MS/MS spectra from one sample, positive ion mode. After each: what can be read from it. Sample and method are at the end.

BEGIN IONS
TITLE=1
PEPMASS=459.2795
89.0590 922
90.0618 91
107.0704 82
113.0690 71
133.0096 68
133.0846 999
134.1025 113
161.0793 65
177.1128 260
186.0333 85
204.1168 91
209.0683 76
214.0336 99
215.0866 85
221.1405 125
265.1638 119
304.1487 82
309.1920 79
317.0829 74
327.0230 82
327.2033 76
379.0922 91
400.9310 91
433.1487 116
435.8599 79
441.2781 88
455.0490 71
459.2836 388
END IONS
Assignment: Fragment formulas: 265.1638 C12H25O6+, 177.1128 C8H17O4+, 107.0704 C4H11O3+, 89.0590 C4H9O2+. Composition C20H43O11+; not identified further. RT 150 s.

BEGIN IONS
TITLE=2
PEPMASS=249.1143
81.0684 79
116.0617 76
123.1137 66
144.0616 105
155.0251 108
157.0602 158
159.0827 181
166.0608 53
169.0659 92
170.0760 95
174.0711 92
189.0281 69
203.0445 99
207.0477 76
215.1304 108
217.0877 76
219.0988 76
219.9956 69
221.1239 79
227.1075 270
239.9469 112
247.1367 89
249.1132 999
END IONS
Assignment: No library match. Formula: undetermined. Neutral losses: CH4O to 217.0877. RT 151 s.

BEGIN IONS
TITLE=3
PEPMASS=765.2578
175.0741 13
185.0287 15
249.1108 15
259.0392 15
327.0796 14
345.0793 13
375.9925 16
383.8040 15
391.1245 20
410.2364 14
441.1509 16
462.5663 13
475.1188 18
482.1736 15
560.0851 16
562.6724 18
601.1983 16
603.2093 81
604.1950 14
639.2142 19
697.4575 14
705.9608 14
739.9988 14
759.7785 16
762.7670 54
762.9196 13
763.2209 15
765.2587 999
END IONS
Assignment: Fragments: 639.2142 C26H39O18+, 391.1245 C16H23O11+. Composition C34H46NaO18+; not identified further. RT 152 s.

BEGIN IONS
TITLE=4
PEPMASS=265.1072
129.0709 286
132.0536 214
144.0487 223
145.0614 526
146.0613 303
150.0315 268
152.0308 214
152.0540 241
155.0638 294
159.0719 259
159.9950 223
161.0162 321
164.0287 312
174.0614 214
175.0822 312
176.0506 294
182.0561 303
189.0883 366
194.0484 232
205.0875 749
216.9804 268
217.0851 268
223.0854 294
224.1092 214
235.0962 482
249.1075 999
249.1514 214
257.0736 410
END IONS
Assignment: Ion formula probably C14H17O5+. This scan alone may not settle the call. RT 153 s.

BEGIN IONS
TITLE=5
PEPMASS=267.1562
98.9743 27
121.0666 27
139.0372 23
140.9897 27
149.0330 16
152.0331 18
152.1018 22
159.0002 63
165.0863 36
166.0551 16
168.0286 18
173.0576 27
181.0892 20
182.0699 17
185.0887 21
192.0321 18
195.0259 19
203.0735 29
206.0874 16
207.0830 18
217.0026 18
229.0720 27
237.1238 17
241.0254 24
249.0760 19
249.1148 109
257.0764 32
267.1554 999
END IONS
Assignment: Ion formula probably C13H24NaO4+. This scan alone may not settle the call. RT 154 s.

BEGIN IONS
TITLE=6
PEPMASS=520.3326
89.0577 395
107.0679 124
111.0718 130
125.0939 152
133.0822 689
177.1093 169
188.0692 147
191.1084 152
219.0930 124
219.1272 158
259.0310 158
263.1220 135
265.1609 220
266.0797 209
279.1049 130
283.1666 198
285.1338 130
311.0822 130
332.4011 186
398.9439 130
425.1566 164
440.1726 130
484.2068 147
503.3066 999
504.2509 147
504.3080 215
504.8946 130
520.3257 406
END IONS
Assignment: Assigned ions: 503.3066 C22H47O12+, 285.1338 C14H21O6+. [M+NH4]+ of C22H46O12; a weak lead is undecaethylene glycol, OCCOCCOCCOCCOCCOCCOCCOCCOCCOCCOCCO or something close to it. Some main peaks are unassigned, so the spectrum may be mixed. RT 156 s.

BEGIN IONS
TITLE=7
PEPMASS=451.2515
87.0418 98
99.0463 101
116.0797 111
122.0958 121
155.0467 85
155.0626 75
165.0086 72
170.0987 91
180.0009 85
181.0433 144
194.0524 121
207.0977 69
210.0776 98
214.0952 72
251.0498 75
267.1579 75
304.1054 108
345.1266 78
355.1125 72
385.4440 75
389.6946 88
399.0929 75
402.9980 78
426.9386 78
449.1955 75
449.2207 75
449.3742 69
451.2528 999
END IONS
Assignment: Composition C19H40NaO10+; not identified further. Another ion of the same compound would help confirm this. RT 156 s.

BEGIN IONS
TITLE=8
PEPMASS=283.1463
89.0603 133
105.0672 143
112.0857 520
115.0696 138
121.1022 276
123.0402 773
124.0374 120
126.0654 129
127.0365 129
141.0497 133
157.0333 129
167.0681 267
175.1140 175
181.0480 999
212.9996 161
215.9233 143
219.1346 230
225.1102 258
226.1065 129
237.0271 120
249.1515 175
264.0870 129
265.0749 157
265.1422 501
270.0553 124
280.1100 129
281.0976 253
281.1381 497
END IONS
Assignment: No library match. Formula: undetermined. By mass alone: 126.0654 C5H8N3O+, 89.0603 C4H9O2+. RT 161 s.

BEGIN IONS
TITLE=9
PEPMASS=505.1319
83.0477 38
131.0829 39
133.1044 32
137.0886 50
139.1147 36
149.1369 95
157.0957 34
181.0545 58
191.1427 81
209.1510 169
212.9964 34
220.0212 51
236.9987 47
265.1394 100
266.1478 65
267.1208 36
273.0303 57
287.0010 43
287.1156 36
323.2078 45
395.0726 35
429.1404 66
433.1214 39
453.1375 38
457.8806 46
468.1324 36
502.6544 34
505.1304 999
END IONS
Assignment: Ion formula probably C22H26NaO12+. This scan alone may not settle the call. RT 162 s.

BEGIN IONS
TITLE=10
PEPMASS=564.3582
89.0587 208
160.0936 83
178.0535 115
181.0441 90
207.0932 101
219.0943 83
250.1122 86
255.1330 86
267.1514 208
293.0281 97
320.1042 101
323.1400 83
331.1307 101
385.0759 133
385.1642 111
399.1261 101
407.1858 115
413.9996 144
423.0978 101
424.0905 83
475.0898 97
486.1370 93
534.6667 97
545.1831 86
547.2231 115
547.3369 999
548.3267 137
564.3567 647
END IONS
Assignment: Composition C24H54NO13+; not identified further. This scan alone may not settle the call. RT 162 s.

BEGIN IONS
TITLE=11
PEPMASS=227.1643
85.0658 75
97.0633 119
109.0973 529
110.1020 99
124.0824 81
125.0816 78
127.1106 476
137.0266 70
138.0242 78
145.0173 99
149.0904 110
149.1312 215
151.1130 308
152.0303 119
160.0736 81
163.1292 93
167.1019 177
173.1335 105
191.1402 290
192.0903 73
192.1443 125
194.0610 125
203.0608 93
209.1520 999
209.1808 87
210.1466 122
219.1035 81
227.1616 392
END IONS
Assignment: Composition C13H23O3+; not identified further. RT 165 s.

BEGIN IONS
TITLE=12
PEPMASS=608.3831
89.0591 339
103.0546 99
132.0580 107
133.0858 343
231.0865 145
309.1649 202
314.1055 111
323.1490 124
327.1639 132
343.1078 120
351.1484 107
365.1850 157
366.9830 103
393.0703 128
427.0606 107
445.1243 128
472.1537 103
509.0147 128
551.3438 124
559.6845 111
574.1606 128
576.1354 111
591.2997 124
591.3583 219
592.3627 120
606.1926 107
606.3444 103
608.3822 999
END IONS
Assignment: Ion formula probably C26H58NO14+. This scan alone may not settle the call. RT 167 s.

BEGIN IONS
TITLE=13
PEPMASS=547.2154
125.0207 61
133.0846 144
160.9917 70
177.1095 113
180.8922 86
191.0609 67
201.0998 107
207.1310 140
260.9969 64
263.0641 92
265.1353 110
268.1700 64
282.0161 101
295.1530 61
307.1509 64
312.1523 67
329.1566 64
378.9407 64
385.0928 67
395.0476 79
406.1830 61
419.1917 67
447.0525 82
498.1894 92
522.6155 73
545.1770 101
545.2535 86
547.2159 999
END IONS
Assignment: Ion formula probably C26H36NaO11+. This scan alone may not settle the call. RT 169 s.

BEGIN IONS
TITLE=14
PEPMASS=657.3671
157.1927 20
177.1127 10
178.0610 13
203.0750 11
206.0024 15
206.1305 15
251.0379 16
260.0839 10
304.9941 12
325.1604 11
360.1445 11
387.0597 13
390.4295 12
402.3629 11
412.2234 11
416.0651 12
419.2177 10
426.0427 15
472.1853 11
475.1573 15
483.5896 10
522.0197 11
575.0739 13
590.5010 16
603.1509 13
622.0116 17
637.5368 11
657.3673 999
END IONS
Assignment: Composition C28H58NaO15+; not identified further. Another ion of the same compound would help confirm this. RT 172 s.

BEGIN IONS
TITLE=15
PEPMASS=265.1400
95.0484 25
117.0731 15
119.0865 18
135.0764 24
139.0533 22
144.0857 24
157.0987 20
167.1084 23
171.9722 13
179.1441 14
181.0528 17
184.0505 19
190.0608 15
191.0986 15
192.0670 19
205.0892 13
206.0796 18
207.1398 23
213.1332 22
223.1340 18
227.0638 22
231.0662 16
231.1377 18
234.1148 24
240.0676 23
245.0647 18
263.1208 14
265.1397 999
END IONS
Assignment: Ion formula probably C13H22NaO4+. This scan alone may not settle the call. RT 173 s.

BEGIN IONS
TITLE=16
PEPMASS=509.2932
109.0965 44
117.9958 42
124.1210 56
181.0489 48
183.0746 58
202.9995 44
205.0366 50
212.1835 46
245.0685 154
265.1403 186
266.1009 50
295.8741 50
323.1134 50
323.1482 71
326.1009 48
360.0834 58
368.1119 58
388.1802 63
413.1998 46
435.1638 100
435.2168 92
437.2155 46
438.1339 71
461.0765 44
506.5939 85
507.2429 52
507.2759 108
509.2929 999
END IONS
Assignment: Ion formula probably C22H46NaO11+. Another ion of the same compound would help confirm this. RT 173 s.

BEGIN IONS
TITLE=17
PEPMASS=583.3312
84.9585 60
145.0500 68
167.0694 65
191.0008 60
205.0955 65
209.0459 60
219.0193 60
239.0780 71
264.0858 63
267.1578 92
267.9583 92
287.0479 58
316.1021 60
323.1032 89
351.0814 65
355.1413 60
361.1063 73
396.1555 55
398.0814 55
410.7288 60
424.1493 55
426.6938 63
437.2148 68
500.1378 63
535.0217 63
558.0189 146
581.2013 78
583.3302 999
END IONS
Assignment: Ion formula probably C25H52NaO13+. Another ion of the same compound would help confirm this. RT 174 s.

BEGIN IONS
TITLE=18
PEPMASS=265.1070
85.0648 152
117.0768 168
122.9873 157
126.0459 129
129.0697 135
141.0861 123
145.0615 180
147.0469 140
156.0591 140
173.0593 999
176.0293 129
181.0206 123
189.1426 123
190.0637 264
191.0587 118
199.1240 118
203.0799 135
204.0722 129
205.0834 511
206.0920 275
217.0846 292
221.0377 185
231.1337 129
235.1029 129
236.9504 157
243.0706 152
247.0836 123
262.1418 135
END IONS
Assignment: Fragment formulas: 217.0846 C13H13O3+, 173.0593 C11H9O2+, 129.0697 C10H9+, 85.0648 C5H9O+. Composition C14H17O5+; not identified further. RT 174 s.

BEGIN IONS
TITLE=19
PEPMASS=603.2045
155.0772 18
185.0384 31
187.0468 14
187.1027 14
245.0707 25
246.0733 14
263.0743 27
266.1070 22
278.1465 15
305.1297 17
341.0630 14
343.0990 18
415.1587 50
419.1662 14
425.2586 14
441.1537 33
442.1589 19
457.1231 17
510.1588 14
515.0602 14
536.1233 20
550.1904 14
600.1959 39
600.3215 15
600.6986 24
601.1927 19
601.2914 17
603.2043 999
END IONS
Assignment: Peaks explained: 441.1537 C24H25O8+, 343.0990 C13H20NaO9+, 263.0743 C8H16NaO8+. Ion C28H36NaO13+, likely [M+Na]+ of C28H36O13; structure open. RT 175 s.
